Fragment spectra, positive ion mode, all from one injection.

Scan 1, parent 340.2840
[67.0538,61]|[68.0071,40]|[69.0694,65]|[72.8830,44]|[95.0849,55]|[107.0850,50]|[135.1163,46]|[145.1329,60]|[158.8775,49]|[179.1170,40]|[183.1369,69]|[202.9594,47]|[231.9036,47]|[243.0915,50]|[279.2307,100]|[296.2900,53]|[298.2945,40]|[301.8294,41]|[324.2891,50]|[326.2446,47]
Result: Ion formula C20H38NO3+; adduct and structure open. Retention 1.8 min. Collision energy 35.

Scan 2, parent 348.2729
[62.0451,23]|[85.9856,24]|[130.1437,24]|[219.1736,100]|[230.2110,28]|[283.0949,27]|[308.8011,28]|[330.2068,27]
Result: Tentative composition C18H38NO5+. The spectrum may be mixed. Retention 2.2 min. Collision energy 35.

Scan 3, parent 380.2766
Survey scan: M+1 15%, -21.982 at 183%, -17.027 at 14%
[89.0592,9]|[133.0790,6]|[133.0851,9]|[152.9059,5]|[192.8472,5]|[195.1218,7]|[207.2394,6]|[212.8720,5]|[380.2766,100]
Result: Ion formula C20H39NNaO4+; adduct and structure open. Another ion of the same compound would help confirm this. Retention 2.1 min. Collision energy 35.

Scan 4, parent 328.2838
[62.0597,32] <C2H8NO+>|[67.0539,34] <C5H7+>|[69.0696,38] <C5H9+>|[75.0258,30]|[79.0537,22] <C6H7+>|[81.0694,39] <C6H9+>|[91.0538,23] <C7H7+>|[93.0362,49]|[93.0695,20] <C7H9+>|[95.0849,34] <C7H11+>|[98.9836,100]|[100.1146,20]|[105.0694,23] <C8H9+>|[107.0850,33] <C8H11+>|[162.0096,22]|[170.9276,24]|[247.2404,25] <C18H31+>|[265.2514,45] <C18H33O+>|[275.1990,33]|[282.2787,67] <C18H36NO+>|[283.2626,28] <C18H35O2+>|[293.2105,20]
Result: Ion C19H38NO3+, likely [M+H]+ of C19H37NO3; structure open. Retention 1.8 min. Collision energy 35.

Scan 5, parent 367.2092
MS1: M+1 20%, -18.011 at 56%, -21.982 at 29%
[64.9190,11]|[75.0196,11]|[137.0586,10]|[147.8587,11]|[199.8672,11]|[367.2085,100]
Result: Tentative composition C20H31O6+. This scan alone may not settle the call. Retention 2.2 min. Collision energy 35.

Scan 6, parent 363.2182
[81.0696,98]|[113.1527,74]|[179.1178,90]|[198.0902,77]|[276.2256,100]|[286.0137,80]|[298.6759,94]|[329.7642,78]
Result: Tentative composition C18H35O5S+. This scan alone may not settle the call. Some main peaks are unassigned, so the spectrum may be mixed. Retention 2.1 min. Collision energy 35.

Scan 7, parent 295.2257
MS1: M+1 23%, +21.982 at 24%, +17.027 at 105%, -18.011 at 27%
[75.0146,84]|[99.0794,86] <C6H11O+>|[104.1172,100]|[119.0483,98] <C8H7O+>
Result: Tentative composition C18H31O3+. Retention 2.1 min. Collision energy 35.

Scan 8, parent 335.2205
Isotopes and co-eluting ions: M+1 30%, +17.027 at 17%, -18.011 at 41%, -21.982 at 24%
[69.0696,70] <C5H9+>|[91.0537,100] <C7H7+>|[95.0488,55] <C6H7O+>|[95.0851,58] <C7H11+>|[107.0795,55]|[109.0644,70] <C7H9O+>|[131.0846,66] <C10H11+>|[149.1317,62] <C11H17+>|[183.1166,70] <C14H15+>|[242.1398,56]|[317.2093,72] <C20H29O3+>
Result: Tentatively bicyclo-PGE2, CCCCC1C(=O)CCC2C(CC=CCCCC(=O)O)C(=O)CC12 (C20H30O4, [M+H]+). Retention 2.2 min. Collision energy 35.
Possible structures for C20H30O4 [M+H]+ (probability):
bicyclo-PGE2, CCCCC1C(=O)CCC2C(CC=CCCCC(=O)O)C(=O)CC12 (0.66)
something else (0.34)

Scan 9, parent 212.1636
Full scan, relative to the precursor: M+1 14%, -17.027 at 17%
[55.0176,22] <C3H3O+>|[55.0539,52] <C4H7+>|[57.0695,27] <C4H9+>|[67.0539,38] <C5H7+>|[69.0695,92] <C5H9+>|[71.0851,14] <C5H11+>|[79.0538,23] <C6H7+>|[81.0694,55] <C6H9+>|[83.0850,74] <C6H11+>|[93.0694,55] <C7H9+>|[95.0851,25] <C7H11+>|[97.0643,22] <C6H9O+>|[100.0752,14] <C5H10NO+>|[107.0849,34] <C8H11+>|[109.1007,17] <C8H13+>|[111.0798,24] <C7H11O+>|[121.1006,18] <C9H13+>|[149.1318,52] <C11H17+>|[166.1583,100] <C11H20N+>|[194.1525,16] <C12H20NO+>|[197.1317,24]|[212.1635,72] <C12H22NO2+ (precursor)>
Result: Ion formula C12H22NO2+; adduct and structure open. This scan alone may not settle the call. Retention 2.0 min. Collision energy 35.

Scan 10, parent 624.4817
[85.1006,16] <C6H13+>|[87.0436,25] <C4H7O2+>|[89.0592,100]|[90.0623,10]|[95.0849,11] <C7H11+>|[105.0693,9] <C8H9+>|[117.0908,12] <C6H13O2+>|[133.0853,50]|[134.0882,14]|[168.1014,9] <C9H14NO2+>|[177.1118,16]|[199.1246,11]|[221.1369,14]|[277.2150,12] <C18H29O2+>|[389.3903,9]|[535.4119,10] <C36H55O3+>
Result: Ion C36H66NO7+, likely [M+NH4]+ of C36H62O7; structure open. Retention 1.8 min. Collision energy 35.

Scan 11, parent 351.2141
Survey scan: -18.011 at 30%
[71.0486,6] <C4H7O+>|[79.0537,6] <C6H7+>|[95.0849,6] <C7H11+>|[107.0488,6] <C7H7O+>|[122.1041,6]|[151.8363,6]|[242.8830,6]|[333.2053,7] <C20H29O4+>|[351.2135,100] <C20H31O5+ (precursor)>
Result: Ion formula C20H31O5+; adduct and structure open. This scan alone may not settle the call. Retention 2.1 min. Collision energy 35.

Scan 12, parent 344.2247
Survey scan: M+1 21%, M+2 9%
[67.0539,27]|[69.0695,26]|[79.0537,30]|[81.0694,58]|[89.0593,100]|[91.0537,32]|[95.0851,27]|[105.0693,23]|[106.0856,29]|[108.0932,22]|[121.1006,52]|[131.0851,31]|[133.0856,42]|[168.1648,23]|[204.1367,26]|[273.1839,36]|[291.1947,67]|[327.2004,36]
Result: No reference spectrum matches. No confident formula. Retention 1.8 min. Collision energy 35.

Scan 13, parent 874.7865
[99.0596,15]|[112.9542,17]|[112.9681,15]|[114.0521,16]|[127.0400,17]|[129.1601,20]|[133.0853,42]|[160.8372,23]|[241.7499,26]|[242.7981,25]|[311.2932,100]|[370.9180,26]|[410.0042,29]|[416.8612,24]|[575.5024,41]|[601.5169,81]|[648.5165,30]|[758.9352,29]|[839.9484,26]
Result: Tentative composition C55H104NO6+. This scan alone may not settle the call. Retention 1.8 min. Collision energy 35.

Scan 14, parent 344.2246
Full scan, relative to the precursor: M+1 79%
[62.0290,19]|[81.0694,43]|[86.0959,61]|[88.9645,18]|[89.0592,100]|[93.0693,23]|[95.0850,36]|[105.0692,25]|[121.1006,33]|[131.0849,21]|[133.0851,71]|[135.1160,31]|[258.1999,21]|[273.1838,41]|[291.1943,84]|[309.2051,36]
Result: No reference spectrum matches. No confident formula. Retention 1.9 min. Collision energy 35.

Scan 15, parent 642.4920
[81.0694,44] <C6H9+>|[83.0851,12] <C6H11+>|[89.0592,42]|[93.0692,20] <C7H9+>|[95.0850,41] <C7H11+>|[97.1007,19] <C7H13+>|[99.0800,11] <C6H11O+>|[107.0848,18] <C8H11+>|[109.1005,23] <C8H13+>|[111.1161,10] <C8H15+>|[123.1163,14] <C9H15+>|[125.0956,22] <C8H13O+>|[133.0850,18]|[135.1161,16] <C10H15+>|[137.1320,15] <C10H17+>|[151.1109,12] <C10H15O+>|[161.1319,20] <C12H17+>|[189.1115,34] <C9H17O4+>|[277.2152,100] <C18H29O2+>|[279.2310,78] <C18H31O2+>|[295.2257,61] <C18H31O3+>|[566.9492,13]
Result: Tentative composition C36H68NO8+. This scan alone may not settle the call. The spectrum may be mixed. Retention 1.9 min. Collision energy 35.

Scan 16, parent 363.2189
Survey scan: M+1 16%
[71.0851,31] <C5H11+>|[73.0280,73] <C3H5O2+>|[77.0051,7] <C2H5OS+>|[85.1007,22] <C6H13+>|[104.9999,100] <C3H5O2S+>|[177.0208,19] <C6H9O4S+>|[363.2170,4] <C18H35O5S+ (precursor)>
Result: Tentative composition C18H35O5S+. This scan alone may not settle the call. Retention 2.1 min. Collision energy 35.
Possible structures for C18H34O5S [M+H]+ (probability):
CCCCCCCCCCCCOC(=O)CCS(=O)CCC(=O)O (in silico) (0.12)
something else (0.88)

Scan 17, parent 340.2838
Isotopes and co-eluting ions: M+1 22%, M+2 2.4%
[67.0538,14] <C5H7+>|[69.0694,21] <C5H9+>|[70.0647,17] <C4H8N+>|[76.0389,100] <C2H6NO2+>|[77.0422,17]|[78.0432,19]|[81.0696,13] <C6H9+>|[83.0851,13] <C6H11+>|[87.0435,26] <C4H7O2+>|[93.0696,11] <C7H9+>|[95.0851,11] <C7H11+>|[96.0884,11]|[106.0493,15] <C3H8NO3+>|[136.1196,9]|[267.2582,14]|[324.8567,8]
Result: Tentatively the lipid FA 18:1 amide of glycine (C20H37NO3, [M+H]+). Retention 2.1 min. Collision energy 35.

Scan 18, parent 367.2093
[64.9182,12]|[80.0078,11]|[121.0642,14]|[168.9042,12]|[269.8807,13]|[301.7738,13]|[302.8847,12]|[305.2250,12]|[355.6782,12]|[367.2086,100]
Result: Tentative composition C20H31O6+. This scan alone may not settle the call. The spectrum may be mixed. Retention 2.1 min. Collision energy 35.

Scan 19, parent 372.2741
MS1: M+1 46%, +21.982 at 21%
[67.0538,35] <C5H7+>|[71.0487,52] <C4H7O+>|[72.0804,67]|[79.0539,21] <C6H7+>|[81.0694,46] <C6H9+>|[86.0960,100]|[87.0436,30] <C4H7O2+>|[91.0538,44] <C7H7+>|[93.0695,35] <C7H9+>|[95.0852,18] <C7H11+>|[99.0436,83] <C5H7O2+>|[105.0695,27] <C8H9+>|[107.0847,18] <C8H11+>|[119.0847,24] <C9H11+>|[126.0544,46]|[131.0850,39] <C10H11+>|[133.1007,26] <C10H13+>|[171.1160,20] <C13H15+>|[189.1628,31] <C14H21+>|[283.2047,22] <C20H27O+>|[283.2621,30] <C18H35O2+>|[301.2156,51] <C20H29O2+>
Result: Ion formula C20H38NO5+; adduct and structure open. This scan alone may not settle the call. Retention 2.2 min. Collision energy 35.

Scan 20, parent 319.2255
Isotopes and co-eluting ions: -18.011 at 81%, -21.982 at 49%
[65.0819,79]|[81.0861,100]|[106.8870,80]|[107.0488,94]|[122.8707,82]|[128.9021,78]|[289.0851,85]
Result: Tentative composition C20H31O3+. Some main peaks are unassigned, so the spectrum may be mixed. Retention 2.2 min. Collision energy 35.

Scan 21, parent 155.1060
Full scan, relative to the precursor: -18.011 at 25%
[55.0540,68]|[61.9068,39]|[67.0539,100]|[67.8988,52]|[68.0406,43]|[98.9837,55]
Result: Ion C9H15O2+, likely [M+H]+ of C9H14O2; structure open. Some main peaks are unassigned, so the spectrum may be mixed. Retention 2.2 min. Collision energy 35.

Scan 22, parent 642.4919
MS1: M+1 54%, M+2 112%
[79.0537,12] <C6H7+>|[81.0694,49] <C6H9+>|[83.0850,8] <C6H11+>|[89.0591,20]|[93.0693,19] <C7H9+>|[95.0849,46] <C7H11+>|[97.1005,9] <C7H13+>|[107.0848,10] <C8H11+>|[109.1005,27] <C8H13+>|[119.0848,10] <C9H11+>|[121.1004,10] <C9H13+>|[123.1162,15] <C9H15+>|[133.0851,11]|[133.1004,9] <C10H13+>|[137.1317,14] <C10H17+>|[147.1161,9] <C11H15+>|[149.1316,9] <C11H17+>|[161.1316,9] <C12H17+>|[195.1371,10] <C12H19O2+>|[277.2150,33] <C18H29O2+>|[279.2306,100] <C18H31O2+>|[295.2257,17] <C18H31O3+>
Result: Tentative composition C36H68NO8+. This scan alone may not settle the call. Retention 1.8 min. Collision energy 35.

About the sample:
Organism: Homo sapiens
MS platform: Obitrap ID-X Tribrid
Study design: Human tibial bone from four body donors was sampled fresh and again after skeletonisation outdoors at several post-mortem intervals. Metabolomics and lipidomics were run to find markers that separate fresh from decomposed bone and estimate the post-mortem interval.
Method: HILIC, positive ESI, metabolomics
Time: 2-10 days (fresh, pre-placement)
Clinical group: deceased body donor
Material: tibial bone
Decomposition stage: Fresh
Dataset: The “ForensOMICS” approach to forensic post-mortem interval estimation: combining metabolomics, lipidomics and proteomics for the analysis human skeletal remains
